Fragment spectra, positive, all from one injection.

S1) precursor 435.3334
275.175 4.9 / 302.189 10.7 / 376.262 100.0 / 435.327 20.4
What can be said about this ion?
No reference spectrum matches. Formula candidates: C24H43N4O3+, score 0.41. Precursor loses C3H9N to 376.262. Eluted at 324 s.

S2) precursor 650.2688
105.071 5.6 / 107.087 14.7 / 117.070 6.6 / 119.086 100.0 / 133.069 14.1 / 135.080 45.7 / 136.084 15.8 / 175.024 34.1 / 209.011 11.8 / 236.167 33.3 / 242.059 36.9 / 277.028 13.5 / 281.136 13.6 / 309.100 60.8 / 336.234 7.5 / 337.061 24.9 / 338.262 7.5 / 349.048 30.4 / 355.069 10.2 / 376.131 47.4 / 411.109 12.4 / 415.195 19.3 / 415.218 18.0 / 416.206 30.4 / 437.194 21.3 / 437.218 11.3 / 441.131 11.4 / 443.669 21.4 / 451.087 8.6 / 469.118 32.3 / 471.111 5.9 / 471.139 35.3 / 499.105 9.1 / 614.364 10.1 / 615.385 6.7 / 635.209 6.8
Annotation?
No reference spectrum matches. Formula: undetermined. Fragments with one fitting formula: 119.086 C9H11+, 117.070 C9H9+, 107.087 C8H11+, 105.071 C8H9+. Eluted at 360 s.

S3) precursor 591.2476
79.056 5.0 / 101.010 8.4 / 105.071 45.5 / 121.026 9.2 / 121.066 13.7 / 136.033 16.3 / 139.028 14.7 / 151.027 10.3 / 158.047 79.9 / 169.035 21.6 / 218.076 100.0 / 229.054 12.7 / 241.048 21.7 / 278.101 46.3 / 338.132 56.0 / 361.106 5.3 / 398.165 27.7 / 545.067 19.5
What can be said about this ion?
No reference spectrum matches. Formula: undetermined. Fragments with one fitting formula: 121.066 C8H9O+, 105.071 C8H9+. Eluted at 326 s.

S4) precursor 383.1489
69.070 6.0 C5H9+ / 107.049 19.9 C7H7O+ / 137.059 100.0 C8H9O2+ / 151.041 26.7 / 191.033 25.0 C10H7O4+ loss of C12H16O2 / 281.048 4.0 / 297.078 12.5 C17H13O5+ loss of C5H10O / 327.090 89.3 / 383.146 85.1 C22H23O6+ (precursor)
Annotation?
Ion C22H23O6+, likely [M+H]+ of C22H22O6; structure open. Eluted at 324 s.

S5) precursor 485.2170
119.047 10.3 / 119.087 12.8 C9H11+ / 121.063 10.4 / 131.048 8.1 C9H7O+ / 133.063 8.1 / 133.072 8.1 / 135.081 8.2 C9H11O+ / 147.078 8.6 / 149.059 17.2 C9H9O2+ / 161.062 91.1 / 172.172 13.9 / 177.055 34.4 C10H9O3+ / 188.089 12.9 / 191.107 16.3 C12H15O2+ / 201.093 13.4 / 203.105 50.3 C13H15O2+ / 205.056 10.1 / 205.121 65.8 C13H17O2+ / 219.106 24.4 / 221.117 45.5 C13H17O3+ / 229.093 14.3 C7H17O8+ / 231.093 23.3 / 290.093 8.0 / 351.120 8.8 C21H19O5+ loss of C6H14O3 / 353.102 70.8 C20H17O6+ loss of C7H16O2 / 368.143 18.1 / 409.153 100.0 / 411.098 35.8 / 411.125 11.9 / 429.153 51.2 C23H25O8+ loss of C4H8 / 449.199 15.0 C27H29O6+ loss of 2 H2O / 449.272 10.0 / 449.328 5.0 / 467.186 15.3 / 467.210 38.2 C27H31O7+ loss of H2O / 485.221 95.9 C27H33O8+ (precursor)
Annotation?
Tentative composition C27H33O8+. Eluted at 366 s.

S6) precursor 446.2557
74.098 5.6 / 77.038 4.8 C6H5+ / 91.058 4.1 / 92.057 4.2 / 107.084 21.9 C8H11+ / 119.086 100.0 C9H11+ / 135.081 35.2 C9H11O+ / 415.194 6.6 / 415.216 39.8 / 446.262 20.6
Which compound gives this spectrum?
Ion C25H36NO6+, likely [M+NH4]+ of C25H32O6; structure open. Eluted at 365 s.
Possible structures for C25H32O6 [M+NH4]+ (probability): Cc1ccc(C2OC(C(O)CO)C3OC(c4ccc(C)c(C)c4)OC(C)C3O2)cc1C: 0.13 | Cc1ccc(C2OC3COC(c4ccc(C(C)C)cc4)OC3C(C(O)CO)O2)cc1C: 0.09 | Cc1ccc(C2OCC3OC(c4ccc(C(C)C)cc4)OC(C(O)CO)C3O2)cc1C: 0.05 | something else: 0.73

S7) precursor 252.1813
45.037 7.0 / 45.041 14.0 / 55.056 15.5 C4H7+ loss of C7H19NO5 / 73.029 100.0 C3H5O2+ loss of C8H21NO3 / 89.059 39.5 C4H9O2+ loss of C7H17NO3 / 101.097 5.3 C6H13O+ loss of C5H13NO4 / 109.100 24.6
What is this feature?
[M+NH4]+ of C11H22O5; a weak lead is 2-[2-(2-butoxyethoxy)ethoxy]ethyl formate, CCCCOCCOCCOCCOC=O or something close to it. Eluted at 354 s.
Possible structures for C11H22O5 [M+NH4]+ (probability): 2-[2-(2-butoxyethoxy)ethoxy]ethyl formate, CCCCOCCOCCOCCOC=O: 0.40 | something else: 0.60

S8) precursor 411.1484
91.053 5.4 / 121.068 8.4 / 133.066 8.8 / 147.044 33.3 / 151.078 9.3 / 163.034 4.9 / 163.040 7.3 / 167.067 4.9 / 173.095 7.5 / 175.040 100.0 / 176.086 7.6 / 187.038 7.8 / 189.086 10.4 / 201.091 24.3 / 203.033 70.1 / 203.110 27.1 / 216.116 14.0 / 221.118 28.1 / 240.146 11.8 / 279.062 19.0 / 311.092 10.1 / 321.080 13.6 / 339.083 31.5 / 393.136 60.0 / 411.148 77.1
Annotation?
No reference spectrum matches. Formula candidates: C21H23N4O3S+, score 0.33. Precursor loses H2O to 393.136. Eluted at 364 s.

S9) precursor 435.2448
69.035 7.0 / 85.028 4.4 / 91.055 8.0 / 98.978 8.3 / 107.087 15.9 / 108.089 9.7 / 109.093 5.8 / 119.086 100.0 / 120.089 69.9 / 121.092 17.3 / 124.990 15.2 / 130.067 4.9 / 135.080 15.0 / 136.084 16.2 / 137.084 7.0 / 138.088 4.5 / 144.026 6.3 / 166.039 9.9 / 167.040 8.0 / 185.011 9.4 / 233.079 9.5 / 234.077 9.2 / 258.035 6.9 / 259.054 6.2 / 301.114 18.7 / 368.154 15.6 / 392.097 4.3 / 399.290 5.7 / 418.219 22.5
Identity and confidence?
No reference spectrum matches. Formula candidates: C18H35N4O8+, score 0.26. Precursor loses NH3 to 418.219. Fragments with one fitting formula: 119.086 C9H11+, 107.087 C8H11+, 91.055 C7H7+. Eluted at 361 s.

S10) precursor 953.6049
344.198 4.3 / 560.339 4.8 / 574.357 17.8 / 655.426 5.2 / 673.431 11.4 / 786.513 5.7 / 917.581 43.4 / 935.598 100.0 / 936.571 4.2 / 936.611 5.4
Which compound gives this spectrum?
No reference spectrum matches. Formula: undetermined. Precursor loses H2O to 935.598, 2 H2O to 917.581. Eluted at 346 s.

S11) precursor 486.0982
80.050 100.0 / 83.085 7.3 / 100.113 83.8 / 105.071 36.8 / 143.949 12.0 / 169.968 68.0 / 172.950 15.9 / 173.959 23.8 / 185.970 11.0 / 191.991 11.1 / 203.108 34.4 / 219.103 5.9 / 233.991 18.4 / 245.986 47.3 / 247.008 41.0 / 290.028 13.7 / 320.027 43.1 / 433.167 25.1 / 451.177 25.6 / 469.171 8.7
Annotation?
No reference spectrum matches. Formula: undetermined. Fragments with one fitting formula: 105.071 C8H9+, 100.113 C6H14N+, 83.085 C6H11+, 80.050 C5H6N+. Eluted at 328 s.

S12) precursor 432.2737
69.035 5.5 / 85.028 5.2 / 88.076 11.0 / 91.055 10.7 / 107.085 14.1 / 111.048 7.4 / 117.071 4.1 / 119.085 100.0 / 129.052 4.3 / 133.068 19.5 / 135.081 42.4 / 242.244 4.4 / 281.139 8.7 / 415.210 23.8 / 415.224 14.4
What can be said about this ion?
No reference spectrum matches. Formula: undetermined. Fragments with one fitting formula: 91.055 C7H7+, 88.076 C4H10NO+, 69.035 C4H5O+. Eluted at 357 s.

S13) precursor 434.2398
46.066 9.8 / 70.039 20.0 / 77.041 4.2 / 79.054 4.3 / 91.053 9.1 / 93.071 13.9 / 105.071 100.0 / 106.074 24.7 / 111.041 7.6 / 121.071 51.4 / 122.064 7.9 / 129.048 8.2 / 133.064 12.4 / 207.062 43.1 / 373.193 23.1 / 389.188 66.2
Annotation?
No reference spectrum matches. Formula: undetermined. Fragments with one fitting formula: 105.071 C8H9+, 93.071 C7H9+, 70.039 C2H4N3+, 46.066 C2H8N+. Eluted at 330 s.

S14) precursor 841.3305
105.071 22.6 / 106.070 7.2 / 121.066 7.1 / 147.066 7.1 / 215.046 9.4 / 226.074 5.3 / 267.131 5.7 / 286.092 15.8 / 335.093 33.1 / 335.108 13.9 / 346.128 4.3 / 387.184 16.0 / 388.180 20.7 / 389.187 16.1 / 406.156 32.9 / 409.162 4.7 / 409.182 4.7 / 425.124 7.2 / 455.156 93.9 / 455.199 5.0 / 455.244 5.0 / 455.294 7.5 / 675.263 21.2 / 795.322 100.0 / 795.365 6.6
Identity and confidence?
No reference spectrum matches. Formula: undetermined. Precursor loses CH2O2 to 795.322. Fragments with one fitting formula: 121.066 C8H9O+, 105.071 C8H9+. Eluted at 326 s.

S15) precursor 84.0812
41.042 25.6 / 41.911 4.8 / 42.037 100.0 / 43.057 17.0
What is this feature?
Tentative composition C5H10N+. Possibly formed in the source. Much of the strong signal is not assigned to this ion. Eluted at 368 s.

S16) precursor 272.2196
43.063 18.1 / 55.057 5.7 / 57.071 18.5 C4H9+ / 67.055 20.0 C5H7+ / 69.073 28.0 / 72.084 10.4 / 81.071 27.5 C6H9+ loss of C9H21NO3 / 83.085 16.7 C6H11+ loss of C9H19NO3 / 85.103 14.1 / 86.098 8.5 / 91.055 30.7 C7H7+ loss of C8H23NO3 / 93.070 25.1 C7H9+ loss of C8H21NO3 / 95.086 6.0 C7H11+ loss of C8H19NO3 / 100.074 13.8 / 107.087 19.0 / 109.101 19.2 C8H13+ loss of C7H17NO3 / 111.118 12.9 C8H15+ loss of C7H15NO3 / 119.081 13.4 / 121.104 30.3 / 123.114 6.8 / 138.125 5.4 / 167.176 11.9 / 191.179 42.3 C14H23+ loss of CH7NO3 / 208.205 66.2 C14H26N+ loss of CH2O2 + H2O / 209.187 17.7 / 236.203 30.6 C15H26NO+ loss of 2 H2O / 254.214 100.0 / 254.248 29.3 / 255.196 14.7 C15H27O3+ loss of NH3
Best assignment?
Tentative composition C15H30NO3+. Eluted at 346 s.

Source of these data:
Source given for the study: unidentified soil organisms
Mass spectrometer: TripleTOF 5600
Study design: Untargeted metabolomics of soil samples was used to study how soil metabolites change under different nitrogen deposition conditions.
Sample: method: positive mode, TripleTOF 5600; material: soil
Study: Nitrogen deposition soil samples
Keywords: untargeted soil metabolomics
MassIVE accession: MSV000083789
